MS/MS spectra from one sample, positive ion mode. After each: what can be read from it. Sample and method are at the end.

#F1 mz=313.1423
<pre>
* 65.041 <6>
* 88.112 <3>
* 91.055 <78> [C7H7+]
* 98.976 <3>
* 100.110 <3>
* 149.023 <100> [C8H5O3+]
* 170.085 <5>
* 170.126 <3>
* 205.086 <29> [C12H13O3+]
* 212.096 <5>
* 212.139 <3>
* 239.070 <7> [C15H11O3+ loss of C4H10O]
* 253.019 <6>
* 271.128 <3>
* 296.214 <3>
* 313.144 <56> [precursor]
</pre>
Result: Likely Benzyl butyl phthalate, CCCCOC(=O)c1ccccc1C(=O)OCc1ccccc1 or a close isomer (C19H20O4, [M+H]+). Likely class: Benzene and substituted derivatives. This scan alone may not settle the call. tR 18.1 min.
Ranked candidates for C19H20O4 [M+H]+: Benzyl butyl phthalate, CCCCOC(=O)c1ccccc1C(=O)OCc1ccccc1, p=80%; not listed, p=20%

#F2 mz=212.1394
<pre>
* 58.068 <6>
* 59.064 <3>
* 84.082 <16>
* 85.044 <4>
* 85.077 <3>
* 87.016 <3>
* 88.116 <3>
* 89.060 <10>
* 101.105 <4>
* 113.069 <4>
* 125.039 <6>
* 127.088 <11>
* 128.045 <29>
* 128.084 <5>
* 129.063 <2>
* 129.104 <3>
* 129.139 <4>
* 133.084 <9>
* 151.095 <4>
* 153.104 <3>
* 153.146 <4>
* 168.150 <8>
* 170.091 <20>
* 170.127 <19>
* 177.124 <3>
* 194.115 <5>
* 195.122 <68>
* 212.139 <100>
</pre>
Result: Tentative composition C10H18N3O2+. This spectrum alone may not be enough to confirm it. tR 18.2 min.

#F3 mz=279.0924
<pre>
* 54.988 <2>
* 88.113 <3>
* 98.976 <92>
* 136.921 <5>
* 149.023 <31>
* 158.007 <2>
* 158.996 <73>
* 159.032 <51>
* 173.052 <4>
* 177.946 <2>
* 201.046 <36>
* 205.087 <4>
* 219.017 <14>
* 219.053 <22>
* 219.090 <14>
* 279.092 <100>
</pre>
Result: Composition C18H16OP+; not identified further. Much of the strong signal is not assigned to this ion. tR 18.1 min.

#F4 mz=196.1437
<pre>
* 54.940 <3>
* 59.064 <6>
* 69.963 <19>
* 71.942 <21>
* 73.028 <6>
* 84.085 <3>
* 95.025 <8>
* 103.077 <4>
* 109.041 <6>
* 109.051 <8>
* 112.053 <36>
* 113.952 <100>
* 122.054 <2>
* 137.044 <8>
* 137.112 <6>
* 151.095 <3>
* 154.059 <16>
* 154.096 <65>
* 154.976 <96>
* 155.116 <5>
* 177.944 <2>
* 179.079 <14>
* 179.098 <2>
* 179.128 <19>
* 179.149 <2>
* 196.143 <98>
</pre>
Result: Mass differences fit C3H6 to 154.096. tR 18.1 min.

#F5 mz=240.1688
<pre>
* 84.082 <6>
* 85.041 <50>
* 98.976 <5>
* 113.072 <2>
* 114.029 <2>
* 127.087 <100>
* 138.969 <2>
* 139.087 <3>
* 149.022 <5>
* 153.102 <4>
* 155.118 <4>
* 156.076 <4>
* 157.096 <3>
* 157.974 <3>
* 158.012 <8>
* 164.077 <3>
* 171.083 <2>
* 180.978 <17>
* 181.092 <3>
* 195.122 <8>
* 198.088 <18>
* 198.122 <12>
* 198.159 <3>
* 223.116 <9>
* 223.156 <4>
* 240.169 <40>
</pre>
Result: Mass differences fit C3H6 to 198.122. Fragments with one fitting formula: 84.082 C5H10N+. tR 18.3 min.

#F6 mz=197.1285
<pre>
* 57.074 <2>
* 68.053 <3>
* 84.082 <2>
* 95.059 <2>
* 110.018 <2>
* 112.049 <2>
* 113.035 <53> [C4H5N2O2+ loss of C6H12]
* 113.071 <6> [C5H9N2O+ loss of C5H8O]
* 113.951 <4>
* 114.950 <6>
* 115.083 <3>
* 127.049 <3>
* 136.922 <3>
* 137.109 <2>
* 141.090 <4>
* 152.928 <12>
* 154.096 <3>
* 154.912 <2>
* 154.976 <3>
* 155.045 <2>
* 155.081 <46> [C7H11N2O2+ loss of C3H6]
* 155.119 <6> [C8H15N2O+ loss of C2H2O]
* 155.975 <8>
* 155.984 <2>
* 169.894 <3>
* 179.113 <3>
* 180.091 <3>
* 197.129 <100> [precursor]
</pre>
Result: Ion C10H17N2O2+, likely [M+H]+ of C10H16N2O2; structure open. This scan alone may not settle the call. tR 18.2 min.

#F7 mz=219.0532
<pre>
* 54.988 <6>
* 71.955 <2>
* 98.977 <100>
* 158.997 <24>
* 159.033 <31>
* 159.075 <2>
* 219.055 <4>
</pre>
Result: Likely metal adduct ion. tR 18.2 min.

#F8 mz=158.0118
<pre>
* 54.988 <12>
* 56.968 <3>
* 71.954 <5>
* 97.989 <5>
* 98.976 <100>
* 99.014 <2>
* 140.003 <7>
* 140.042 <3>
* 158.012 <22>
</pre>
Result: Likely inorganic or metal-containing ion. tR 18.4 min.

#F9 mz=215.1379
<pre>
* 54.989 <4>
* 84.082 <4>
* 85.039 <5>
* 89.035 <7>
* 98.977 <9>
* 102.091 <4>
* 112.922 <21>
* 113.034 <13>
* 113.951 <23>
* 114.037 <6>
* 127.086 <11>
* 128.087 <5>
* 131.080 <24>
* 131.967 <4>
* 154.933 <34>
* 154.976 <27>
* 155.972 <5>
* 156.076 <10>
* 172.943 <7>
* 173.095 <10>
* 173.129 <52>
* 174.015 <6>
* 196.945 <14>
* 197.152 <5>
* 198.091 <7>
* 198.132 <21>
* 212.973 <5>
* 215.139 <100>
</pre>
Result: Mass differences fit C2H2O to 173.129. Fragments with one fitting formula: 113.034 C4H5N2O2+, 85.039 C3H5N2O+. tR 18.5 min.

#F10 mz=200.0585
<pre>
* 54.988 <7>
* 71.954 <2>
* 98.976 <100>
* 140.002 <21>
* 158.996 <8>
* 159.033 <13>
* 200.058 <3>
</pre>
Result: Reads as calcium adduct ion (CaC7H14NO3+). tR 18.4 min.

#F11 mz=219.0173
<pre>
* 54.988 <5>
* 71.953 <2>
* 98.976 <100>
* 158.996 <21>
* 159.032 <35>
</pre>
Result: Likely metal adduct ion. tR 18.6 min.

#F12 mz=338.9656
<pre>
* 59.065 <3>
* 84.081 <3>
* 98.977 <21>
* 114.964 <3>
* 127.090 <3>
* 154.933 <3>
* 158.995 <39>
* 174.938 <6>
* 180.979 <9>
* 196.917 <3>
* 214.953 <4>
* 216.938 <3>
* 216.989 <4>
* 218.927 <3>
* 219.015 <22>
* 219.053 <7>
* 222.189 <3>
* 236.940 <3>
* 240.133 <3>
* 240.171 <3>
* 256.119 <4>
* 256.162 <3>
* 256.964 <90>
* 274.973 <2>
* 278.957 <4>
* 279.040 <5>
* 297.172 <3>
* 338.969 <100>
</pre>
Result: Likely inorganic or metal-containing ion. tR 18.5 min.

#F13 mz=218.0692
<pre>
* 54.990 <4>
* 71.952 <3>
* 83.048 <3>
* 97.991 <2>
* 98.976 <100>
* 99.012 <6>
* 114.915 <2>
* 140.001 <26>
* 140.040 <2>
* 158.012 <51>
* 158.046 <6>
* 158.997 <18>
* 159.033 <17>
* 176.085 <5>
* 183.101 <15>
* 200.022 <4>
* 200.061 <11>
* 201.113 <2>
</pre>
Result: Reads as calcium adduct ion (CaC7H16NO4+). tR 18.1 min.

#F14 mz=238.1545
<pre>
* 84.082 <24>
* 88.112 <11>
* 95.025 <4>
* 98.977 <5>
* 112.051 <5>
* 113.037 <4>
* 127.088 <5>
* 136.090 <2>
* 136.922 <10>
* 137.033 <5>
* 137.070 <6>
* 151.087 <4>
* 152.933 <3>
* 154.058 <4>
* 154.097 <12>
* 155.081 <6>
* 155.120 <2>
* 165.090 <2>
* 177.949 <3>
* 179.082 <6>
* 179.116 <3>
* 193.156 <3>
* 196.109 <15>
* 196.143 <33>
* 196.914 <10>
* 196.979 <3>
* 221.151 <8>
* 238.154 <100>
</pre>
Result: Tentative composition C12H20N3O2+. Another ion of the same compound would help confirm this. tR 18.2 min.

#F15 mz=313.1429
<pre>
* 65.041 <2>
* 88.115 <3>
* 91.056 <82>
* 100.114 <3>
* 121.027 <4>
* 149.023 <100> [C8H5O3+]
* 205.087 <33> [C12H13O3+]
* 239.069 <5> [C15H11O3+ loss of C4H10O]
* 270.914 <5>
* 296.158 <4>
* 296.197 <3>
* 313.144 <55> [precursor]
</pre>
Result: Tentative composition C19H21O4+. This spectrum alone may not be enough to confirm it. tR 18.5 min.
Ranked candidates for C19H20O4 [M+H]+: Benzyl butyl phthalate, CCCCOC(=O)c1ccccc1C(=O)OCc1ccccc1, p=55%; not listed, p=45%

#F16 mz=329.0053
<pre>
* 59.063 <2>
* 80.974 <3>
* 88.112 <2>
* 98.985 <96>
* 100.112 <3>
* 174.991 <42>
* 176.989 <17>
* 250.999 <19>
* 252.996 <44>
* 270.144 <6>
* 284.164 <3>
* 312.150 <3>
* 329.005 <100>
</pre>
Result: Tentative composition C9H19Cl3O4P+. The selected precursor is its M+2 isotope peak. tR 18.1 min.

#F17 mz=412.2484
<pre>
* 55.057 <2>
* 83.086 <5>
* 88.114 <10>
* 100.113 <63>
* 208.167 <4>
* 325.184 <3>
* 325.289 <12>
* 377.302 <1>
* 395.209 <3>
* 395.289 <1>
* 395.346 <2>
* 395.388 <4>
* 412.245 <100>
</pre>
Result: Fragments with one fitting formula: 100.113 C6H14N+, 83.086 C6H11+. Ranked ion formulas (unconfirmed): C25H34NO4+, score 0.21. tR 18.5 min.

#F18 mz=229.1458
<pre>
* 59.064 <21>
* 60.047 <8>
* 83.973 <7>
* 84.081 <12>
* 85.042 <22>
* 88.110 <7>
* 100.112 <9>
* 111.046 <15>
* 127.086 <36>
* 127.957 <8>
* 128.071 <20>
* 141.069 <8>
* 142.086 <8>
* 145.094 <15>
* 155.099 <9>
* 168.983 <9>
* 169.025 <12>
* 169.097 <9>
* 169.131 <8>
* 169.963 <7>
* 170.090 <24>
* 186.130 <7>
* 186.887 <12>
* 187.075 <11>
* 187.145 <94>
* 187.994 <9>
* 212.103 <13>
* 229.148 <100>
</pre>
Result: Fragments with one fitting formula: 100.112 C6H14N+, 84.081 C5H10N+. tR 18.5 min.

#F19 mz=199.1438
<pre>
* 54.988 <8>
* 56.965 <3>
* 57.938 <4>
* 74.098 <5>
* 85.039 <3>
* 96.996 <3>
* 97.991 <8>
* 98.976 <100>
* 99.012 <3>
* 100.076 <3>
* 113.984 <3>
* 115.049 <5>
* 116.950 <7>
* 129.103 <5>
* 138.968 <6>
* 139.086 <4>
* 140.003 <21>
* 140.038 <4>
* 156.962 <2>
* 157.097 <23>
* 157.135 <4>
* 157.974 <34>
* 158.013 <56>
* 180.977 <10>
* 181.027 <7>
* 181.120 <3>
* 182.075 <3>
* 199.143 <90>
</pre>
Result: Tentative composition C10H19N2O2+. This spectrum alone may not be enough to confirm it. Much of the strong signal is not assigned to this ion. tR 18.4 min.

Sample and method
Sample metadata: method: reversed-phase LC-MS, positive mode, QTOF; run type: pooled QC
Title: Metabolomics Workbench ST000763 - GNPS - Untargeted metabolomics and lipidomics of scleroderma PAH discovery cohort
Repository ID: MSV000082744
